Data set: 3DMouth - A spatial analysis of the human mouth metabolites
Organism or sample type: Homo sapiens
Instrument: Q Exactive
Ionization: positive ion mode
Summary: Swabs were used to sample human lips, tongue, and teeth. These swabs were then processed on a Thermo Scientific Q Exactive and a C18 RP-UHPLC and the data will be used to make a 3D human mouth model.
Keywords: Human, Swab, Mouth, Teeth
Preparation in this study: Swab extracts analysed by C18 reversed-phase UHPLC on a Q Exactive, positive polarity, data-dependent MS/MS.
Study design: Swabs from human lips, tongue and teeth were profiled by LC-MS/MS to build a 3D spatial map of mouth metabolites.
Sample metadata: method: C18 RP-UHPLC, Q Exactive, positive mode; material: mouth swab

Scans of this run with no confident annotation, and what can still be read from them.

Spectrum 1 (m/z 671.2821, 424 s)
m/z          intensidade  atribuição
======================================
85.1017      5            C6H13+
87.0445      9            C4H7O2+
89.0602      20           C4H9O2+
95.0163      2
103.0757     45           C5H11O2+
104.0789     2
117.0912     2            C6H13O2+
121.0649     3            C8H9O+
131.0703     2            C6H11O3+
133.0859     12
147.0472     2
147.1013     11           C7H15O3+
155.0701     5
177.1122     4            C8H17O4+
219.0761     3
247.2057     4
291.2311     4
671.2874     100          C30H48NaO15+ (precursor)
Result: Ion formula probably C30H48NaO15+. Another ion of the same compound would help confirm this. Confidence 0.66.

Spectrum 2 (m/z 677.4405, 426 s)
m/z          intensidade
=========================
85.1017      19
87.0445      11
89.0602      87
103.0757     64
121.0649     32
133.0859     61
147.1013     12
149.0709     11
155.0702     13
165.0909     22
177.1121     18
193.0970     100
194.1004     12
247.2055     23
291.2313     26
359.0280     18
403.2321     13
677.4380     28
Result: Fragments with one fitting formula: 89.0602 C4H9O2+, 87.0445 C4H7O2+, 85.1017 C6H13+.

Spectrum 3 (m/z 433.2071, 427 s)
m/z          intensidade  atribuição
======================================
83.0496      7            C5H7O+
111.0443     14           C6H7O2+
127.0754     4            C7H11O2+
129.0547     5            C6H9O3+
155.0701     100
156.0735     10
173.0807     23
217.1068     16           C10H17O5+
389.1801     7            C18H29O9+
433.2063     31           C20H33O10+ (precursor)
Result: Tentatively 1,4,7,14,17,20-hexaoxacyclohexacosane-8,13,21,26-tetrone, O=C1CCCCC(=O)OCCOCCOC(=O)CCCCC(=O)OCCOCCO1 (C20H32O10, [M+H]+). Confidence 0.67.
Candidates for C20H32O10 [M+H]+, with the chance of each: 1,4,7,14,17,20-hexaoxacyclohexacosane-8,13,21,26-tetrone, O=C1CCCCC(=O)OCCOCCOC(=O)CCCCC(=O)OCCOCCO1: 67%; other: 33%

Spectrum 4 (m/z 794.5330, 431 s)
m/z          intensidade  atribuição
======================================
83.0496      10           C5H7O+
85.1017      9            C6H13+
87.0445      12           C4H7O2+
89.0602      32           C4H9O2+
103.0757     32           C5H11O2+
111.0443     27           C6H7O2+
121.0649     10           C8H9O+
129.0546     9            C6H9O3+
133.0859     19
155.0702     100
156.0735     13
173.0808     26
208.1016     10
217.1068     23           C10H17O5+
247.2056     10           C17H27O+
291.2314     12           C19H31O2+
359.0279     12
794.5262     10           C40H76NO14+ (precursor)
Result: C40H76NO14+; most likely C40H72O14 as [M+NH4]+. No structure assigned. Confidence 0.88.
Candidates for C40H72O14 [M+NH4]+, with the chance of each: CCCCCCCCCc1ccc(OCCOCCOCCOCCOCCOCCOCCOCCOCCOCCOCCOCCC(=O)O)cc1: 16%; other: 84%

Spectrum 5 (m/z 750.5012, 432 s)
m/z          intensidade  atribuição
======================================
85.1017      37           C6H13+
87.0445      39           C4H7O2+
89.0602      97           C4H9O2+
103.0757     100          C5H11O2+
121.0649     31           C8H9O+
131.0703     11           C6H11O3+
133.0859     61
147.0804     21           C10H11O+
147.1012     20           C7H15O3+
149.0961     11           C10H13O+
155.0701     31
165.0908     17           C10H13O2+
177.1123     18           C8H17O4+
205.1068     24           C9H17O5+
247.2052     42           C17H27O+
291.2313     46           C19H31O2+
359.0280     43
750.5008     35           C38H72NO13+ (precursor)
Result: C38H72NO13+; most likely C38H68O13 as [M+NH4]+. No structure assigned. Confidence 0.72.
Candidates for C38H68O13 [M+NH4]+, with the chance of each: CCCCCCCCCc1ccc(OCCOCCOCCOCCOCCOCCOCCOCCOCCOCCOCCC(=O)O)cc1: 24%; CCCCCCCCCc1ccc(OCCOCCOCCOCCOCCOCCOCCOCCOCCOCCOCC(=O)OC)cc1: 4%; other: 72%

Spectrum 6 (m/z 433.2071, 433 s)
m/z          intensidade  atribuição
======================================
83.0496      7            C5H7O+
111.0442     15           C6H7O2+
127.0754     5            C7H11O2+
129.0546     5            C6H9O3+
155.0701     100
156.0734     11
173.0807     22
217.1067     16           C10H17O5+
389.1799     8            C18H29O9+
433.2062     31           C20H33O10+ (precursor)
Result: Tentatively 1,4,7,14,17,20-hexaoxacyclohexacosane-8,13,21,26-tetrone, O=C1CCCCC(=O)OCCOCCOC(=O)CCCCC(=O)OCCOCCO1 (C20H32O10, [M+H]+). Confidence 0.67.
Candidates for C20H32O10 [M+H]+, with the chance of each: 1,4,7,14,17,20-hexaoxacyclohexacosane-8,13,21,26-tetrone, O=C1CCCCC(=O)OCCOCCOC(=O)CCCCC(=O)OCCOCCO1: 67%; other: 33%

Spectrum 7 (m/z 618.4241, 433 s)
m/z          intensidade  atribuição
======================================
85.1017      43           C6H13+
87.0445      23           C4H7O2+
89.0601      100          C4H9O2+
103.0756     24           C5H11O2+
121.0648     48           C8H9O+
133.0858     74
147.0802     18           C10H11O+
165.0908     32           C10H13O2+
177.1121     22           C8H17O4+
205.1068     18           C9H17O5+
209.1170     11           C12H17O3+
247.2053     47           C17H27O+
248.2086     10
291.2313     58           C19H31O2+
292.2346     12
447.2577     15           C22H39O9+
573.3994     11           C31H57O9+
618.4203     41           C32H60NO10+ (precursor)
Result: C32H60NO10+; most likely C32H56O10 as [M+NH4]+. No structure assigned. Confidence 0.76.

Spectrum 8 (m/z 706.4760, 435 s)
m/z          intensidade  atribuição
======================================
85.1017      33           C6H13+
87.0445      33           C4H7O2+
89.0602      88           C4H9O2+
103.0757     100          C5H11O2+
121.0649     32           C8H9O+
133.0859     63
147.0805     17           C10H11O+
147.1013     21           C7H15O3+
149.0961     11           C10H13O+
155.0701     12
165.0909     18           C10H13O2+
177.1121     18           C8H17O4+
205.1070     23           C9H17O5+
247.2054     37           C17H27O+
291.2314     45           C19H31O2+
292.2348     12
359.0280     54
706.4730     39           C36H68NO12+ (precursor)
Result: Tentatively CCCCCCCCCc1ccc(OCCOCCOCCOCCOCCOCCOCCOCCOCCOCCC(=O)O)cc1 or a related isomer (C36H64O12, [M+NH4]+). Confidence 0.51.
Candidates for C36H64O12 [M+NH4]+, with the chance of each: CCCCCCCCCc1ccc(OCCOCCOCCOCCOCCOCCOCCOCCOCCOCCC(=O)O)cc1: 11%; CCCCCCCCCc1ccc(OCCOCCOCCOCCOCCOCCOCCOCCOCCOCC(=O)OC)cc1: 5%; other: 84%
